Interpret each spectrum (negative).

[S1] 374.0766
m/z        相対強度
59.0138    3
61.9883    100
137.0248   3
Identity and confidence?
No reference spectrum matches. No confident formula. Collision energy 27.5.

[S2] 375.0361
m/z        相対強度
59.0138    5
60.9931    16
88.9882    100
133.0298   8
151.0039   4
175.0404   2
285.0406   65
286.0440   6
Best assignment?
Best ion formula, uncertain: C17H11O10-. Collision energy 27.5.
Annotated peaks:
  285.0406 C15H9O6- (C2H2O4 lost)
  133.0298 C8H5O2-
  88.9882 C2HO4-
  60.9931 CHO3-
  59.0138 C2H3O2-

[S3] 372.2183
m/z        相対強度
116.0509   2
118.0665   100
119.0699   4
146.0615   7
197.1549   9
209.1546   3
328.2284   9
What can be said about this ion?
Best ion formula, uncertain: C22H30NO4-. Collision energy 27.5.
Annotated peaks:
  328.2284 C21H30NO2- (CO2 lost)
  197.1549 C12H21O2-
  146.0615 C9H8NO-
  118.0665 C8H8N-

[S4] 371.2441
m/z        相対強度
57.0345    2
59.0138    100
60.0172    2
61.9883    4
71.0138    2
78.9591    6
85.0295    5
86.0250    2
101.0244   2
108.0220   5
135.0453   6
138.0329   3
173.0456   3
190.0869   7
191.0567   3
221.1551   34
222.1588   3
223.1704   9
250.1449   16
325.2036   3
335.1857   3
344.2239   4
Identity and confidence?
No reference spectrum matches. Ranked ion formulas (unconfirmed): C20H35O6- (66% of fragment height). If right, neutral C20H36O6, [M-H]-. If C20H35O6-: fragments: 223.1704 C14H23O2-, 221.1551 C14H21O2-, 135.0453 C8H7O2-, 85.0295 C4H5O2-, 59.0138 C2H3O2-. Collision energy 27.5.

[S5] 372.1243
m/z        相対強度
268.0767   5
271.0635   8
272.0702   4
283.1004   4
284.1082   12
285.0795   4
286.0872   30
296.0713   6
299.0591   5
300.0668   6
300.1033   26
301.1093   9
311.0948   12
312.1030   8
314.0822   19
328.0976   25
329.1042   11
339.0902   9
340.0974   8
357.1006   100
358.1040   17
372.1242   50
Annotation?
Best ion formula, uncertain: C23H18NO4-. Collision energy 27.5.
Annotated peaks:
  372.1242 C23H18NO4- (precursor)
  357.1006 C22H15NO4-•
  340.0974 C22H14NO3- (CH4O lost)
  328.0976 C21H14NO3- (C2H4O lost)
  314.0822 C20H12NO3- (C3H6O lost)
  312.1030 C21H14NO2- (C2H4O2 lost)
  311.0948 C21H13NO2-•
  300.1033 C20H14NO2- (C3H4O2 lost)
  300.0668 C19H10NO3- (C4H8O lost)
  286.0872 C19H12NO2- (C4H6O2 lost)
  284.1082 C20H14NO- (C3H4O3 lost)
  268.0767 C19H10NO-

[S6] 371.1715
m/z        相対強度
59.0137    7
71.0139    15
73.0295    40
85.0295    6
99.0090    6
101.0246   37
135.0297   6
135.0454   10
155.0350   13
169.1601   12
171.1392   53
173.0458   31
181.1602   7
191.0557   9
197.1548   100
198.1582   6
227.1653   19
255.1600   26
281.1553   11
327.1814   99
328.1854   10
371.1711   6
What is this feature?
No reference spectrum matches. Ranked ion formulas (unconfirmed): C18H27O8- (90% of fragment height). If C18H27O8-: assigned ions: 327.1814 C17H27O6-, 255.1600 C14H23O4-, 227.1653 C13H23O3-, 197.1548 C12H21O2-, 191.0557 C7H11O6-, 181.1602 C12H21O-, 173.0458 C7H9O5-, 171.1392 C10H19O2-, 169.1601 C11H21O-, 155.0350 C7H7O4-, 135.0454 C8H7O2-, 135.0297 C4H7O5-, 101.0246 C4H5O3-, 99.0090 C4H3O3-, 85.0295 C4H5O2-, 73.0295 C3H5O2-, 71.0139 C3H3O2-, 59.0137 C2H3O2-. Losses from the precursor: CO2 to 327.1814. Collision energy 27.5.

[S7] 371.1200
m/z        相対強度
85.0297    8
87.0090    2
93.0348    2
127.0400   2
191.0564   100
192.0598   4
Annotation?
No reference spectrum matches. No confident formula. Losses from the precursor: C6H12O6 to 191.0564. Small ions: 85.0297 C4H5O2-. Collision energy 27.5.

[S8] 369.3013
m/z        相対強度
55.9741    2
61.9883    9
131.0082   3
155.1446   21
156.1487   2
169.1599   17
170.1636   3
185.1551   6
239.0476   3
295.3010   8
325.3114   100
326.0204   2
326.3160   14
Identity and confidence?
C22H41O4-; most likely C22H42O4 as [M-H]-. No structure assigned. Collision energy 27.5.
Possible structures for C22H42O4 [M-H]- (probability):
  Docosanedioate, O=C(O)CCCCCCCCCCCCCCCCCCCCC(=O)O, p=36%
  2,11-dibutyl-2,11-dimethyldodecanedioic acid, CCCCC(C)(CCCCCCCCC(C)(CCCC)C(=O)O)C(=O)O, p=3%
  something else, p=61%
Annotated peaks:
  325.3114 C21H41O2- (CO2 lost)
  295.3010 C20H39O- (C2H2O3 lost)
  185.1551 C11H21O2-
  169.1599 C11H21O-
  155.1446 C10H19O-

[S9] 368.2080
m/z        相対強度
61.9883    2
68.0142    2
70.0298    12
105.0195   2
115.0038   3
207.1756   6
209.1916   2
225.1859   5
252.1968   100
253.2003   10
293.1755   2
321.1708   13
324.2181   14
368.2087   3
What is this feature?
Best ion formula, uncertain: C19H30NO6-. Collision energy 27.5.
Annotated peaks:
  368.2087 C19H30NO6- (precursor)
  324.2181 C18H30NO4- (CO2 lost)
  321.1708 C18H25O5- (CH5NO lost)
  252.1968 C15H26NO2-
  225.1859 C14H25O2-
  207.1756 C14H23O-
  70.0298 C3H4NO-

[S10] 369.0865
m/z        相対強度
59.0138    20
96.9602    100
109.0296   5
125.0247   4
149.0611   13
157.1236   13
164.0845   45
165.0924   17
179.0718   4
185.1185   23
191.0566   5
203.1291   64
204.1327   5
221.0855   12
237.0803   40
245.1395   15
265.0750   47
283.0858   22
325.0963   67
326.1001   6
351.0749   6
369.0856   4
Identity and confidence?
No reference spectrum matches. Ranked ion formulas (unconfirmed): C13H21O10S- (95% of fragment height). Losses from the precursor: C3H2O3 to 283.0858. Small ions: 157.1236 C9H17O2-, 59.0138 C2H3O2-. Collision energy 27.5.

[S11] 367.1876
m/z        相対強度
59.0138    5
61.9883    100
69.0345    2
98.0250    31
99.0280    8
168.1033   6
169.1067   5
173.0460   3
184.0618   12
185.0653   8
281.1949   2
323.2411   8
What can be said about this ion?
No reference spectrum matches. Ranked ion formulas (unconfirmed): C18H27N2O6- (66% of fragment height). Small ions: 98.0250 C4H4NO2-. Collision energy 27.5.

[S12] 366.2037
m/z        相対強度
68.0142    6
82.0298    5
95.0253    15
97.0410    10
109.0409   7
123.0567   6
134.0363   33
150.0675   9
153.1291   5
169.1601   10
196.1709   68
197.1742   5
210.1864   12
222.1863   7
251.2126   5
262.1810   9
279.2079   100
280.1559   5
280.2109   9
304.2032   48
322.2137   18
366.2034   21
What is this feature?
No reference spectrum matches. Ranked ion formulas (unconfirmed): C18H28N3O5- (93% of fragment height). Losses from the precursor: CO2 to 322.2137. Small ions: 169.1601 C11H21O-, 153.1291 C10H17O-, 123.0567 C6H7N2O-, 109.0409 C5H5N2O-, 97.0410 C4H5N2O-, 95.0253 C4H3N2O-, 68.0142 C3H2NO-. Collision energy 27.5.

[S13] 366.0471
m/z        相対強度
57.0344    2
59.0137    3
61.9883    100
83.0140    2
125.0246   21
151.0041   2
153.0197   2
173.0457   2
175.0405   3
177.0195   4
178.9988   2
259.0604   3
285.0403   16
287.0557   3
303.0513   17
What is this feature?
Best ion formula, uncertain: C15H12NO10-. Collision energy 27.5.
Annotated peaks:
  177.0195 C9H5O4-
  125.0246 C6H5O3-

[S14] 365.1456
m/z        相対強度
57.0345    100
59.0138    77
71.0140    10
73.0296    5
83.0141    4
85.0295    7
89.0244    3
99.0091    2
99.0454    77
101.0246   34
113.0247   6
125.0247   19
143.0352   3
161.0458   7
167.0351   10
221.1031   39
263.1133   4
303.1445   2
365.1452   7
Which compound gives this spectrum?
[M-H]- of C15H26O10; a weak lead is CC(C)OC1OC(COC(=O)CC(C)(O)CC(=O)O)C(O)C(O)C1O or something close to it. Collision energy 27.5.
Possible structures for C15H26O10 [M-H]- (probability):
  CC(C)OC1OC(COC(=O)CC(C)(O)CC(=O)O)C(O)C(O)C1O, p=26%
  CC(C)OC1OC(CO)C(OC(=O)CC(C)(O)CC(=O)O)C(O)C1O, p=8%
  something else, p=66%
Annotated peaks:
  365.1452 C15H25O10- (precursor)
  221.1031 C9H17O6-
  167.0351 C8H7O4-
  161.0458 C6H9O5-
  125.0247 C6H5O3-
  113.0247 C5H5O3-
  101.0246 C4H5O3-
  99.0454 C5H7O2-
  85.0295 C4H5O2-
  73.0296 C3H5O2-
  71.0140 C3H3O2-
  59.0138 C2H3O2-
  57.0345 C3H5O-

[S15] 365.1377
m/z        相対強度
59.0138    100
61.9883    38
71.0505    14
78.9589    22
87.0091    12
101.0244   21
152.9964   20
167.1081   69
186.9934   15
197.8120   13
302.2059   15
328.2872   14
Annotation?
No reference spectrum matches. No confident formula. Small ions: 101.0244 C4H5O3-, 87.0091 C3H3O3-, 71.0505 C4H7O-, 59.0138 C2H3O2-. Collision energy 27.5.

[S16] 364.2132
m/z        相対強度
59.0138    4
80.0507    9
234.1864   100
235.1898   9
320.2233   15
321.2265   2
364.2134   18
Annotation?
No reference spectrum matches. Ranked ion formulas (unconfirmed): C20H30NO5- (81% of fragment height). If right, neutral C20H31NO5, [M-H]-. If C20H30NO5-: fragment formulas: 320.2233 C19H30NO3-, 234.1864 C15H24NO-, 80.0507 C5H6N-. Losses from the precursor: CO2 to 320.2233. Collision energy 27.5.

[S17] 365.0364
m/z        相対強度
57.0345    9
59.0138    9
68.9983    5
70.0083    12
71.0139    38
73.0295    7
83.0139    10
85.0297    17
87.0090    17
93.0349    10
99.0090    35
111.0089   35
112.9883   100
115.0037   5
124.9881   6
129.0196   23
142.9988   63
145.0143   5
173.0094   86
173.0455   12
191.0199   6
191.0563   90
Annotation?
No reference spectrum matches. Ranked ion formulas (unconfirmed): C12H13O13- (96% of fragment height); C13H17O8S2- (96% of fragment height). If right, neutral C12H14O13, [M-H]-. If C12H13O13-: fragments: 191.0199 C6H7O7-, 173.0455 C7H9O5-, 173.0094 C6H5O6-, 145.0143 C5H5O5-, 142.9988 C5H3O5-, 129.0196 C5H5O4-, 115.0037 C4H3O4-, 112.9883 C4HO4-, 111.0089 C5H3O3-, 99.0090 C4H3O3-, 93.0349 C6H5O-, 87.0090 C3H3O3-, 85.0297 C4H5O2-, 83.0139 C4H3O2-, 73.0295 C3H5O2-, 71.0139 C3H3O2-, 68.9983 C3HO2-, 59.0138 C2H3O2-, 57.0345 C3H5O-. Collision energy 27.5.

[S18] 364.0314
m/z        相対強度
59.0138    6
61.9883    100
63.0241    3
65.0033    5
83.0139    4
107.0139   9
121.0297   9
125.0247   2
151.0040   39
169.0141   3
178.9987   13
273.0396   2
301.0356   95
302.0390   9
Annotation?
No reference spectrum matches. Ranked ion formulas (unconfirmed): C15H10NO10- (89% of fragment height); C16H14NO5S2- (89% of fragment height). If C15H10NO10-: assigned ions: 121.0297 C7H5O2-, 65.0033 C4HO-, 59.0138 C2H3O2-. Collision energy 27.5.

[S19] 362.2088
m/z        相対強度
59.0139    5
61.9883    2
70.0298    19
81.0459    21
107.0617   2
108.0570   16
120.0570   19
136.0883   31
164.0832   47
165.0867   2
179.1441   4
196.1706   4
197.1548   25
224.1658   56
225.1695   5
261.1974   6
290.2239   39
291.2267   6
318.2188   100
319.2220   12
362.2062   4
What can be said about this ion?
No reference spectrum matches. Ranked ion formulas (unconfirmed): C19H28N3O4- (88% of fragment height). Losses from the precursor: CO2 to 318.2188. Small ions: 136.0883 C7H10N3-, 120.0570 C6H6N3-, 108.0570 C5H6N3-, 81.0459 C4H5N2-, 70.0298 C3H4NO-, 59.0139 C2H3O2-. Collision energy 27.5.

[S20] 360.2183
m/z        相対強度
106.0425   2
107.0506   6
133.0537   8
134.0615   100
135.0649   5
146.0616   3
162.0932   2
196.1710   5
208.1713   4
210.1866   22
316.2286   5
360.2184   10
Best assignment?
Best ion formula, uncertain: C21H30NO4-. Collision energy 27.5.
Annotated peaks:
  360.2184 C21H30NO4- (precursor)
  316.2286 C20H30NO2- (CO2 lost)
  210.1866 C13H24NO-
  196.1710 C12H22NO-
  134.0615 C8H8NO-
  107.0506 C7H7O-

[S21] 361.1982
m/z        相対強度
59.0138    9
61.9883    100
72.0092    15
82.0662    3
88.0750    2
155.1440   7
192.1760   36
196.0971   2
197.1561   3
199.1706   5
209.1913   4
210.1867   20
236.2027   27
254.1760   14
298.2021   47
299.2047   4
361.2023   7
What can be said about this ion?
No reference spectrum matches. Ranked ion formulas (unconfirmed): C16H29N2O7- (88% of fragment height). Small ions: 155.1440 C10H19O-, 72.0092 C2H2NO2-, 59.0138 C2H3O2-. Collision energy 27.5.

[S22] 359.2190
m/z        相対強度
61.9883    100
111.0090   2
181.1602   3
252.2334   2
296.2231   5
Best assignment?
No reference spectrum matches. Ranked ion formulas (unconfirmed): C17H31N2O6- (94% of fragment height). Collision energy 27.5.

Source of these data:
Study organism: Houttuynia cordata
MS platform: Q Exactive
Dataset: Reference metabolome of Houttuynia cordata, several tissues, redundant spectra removed
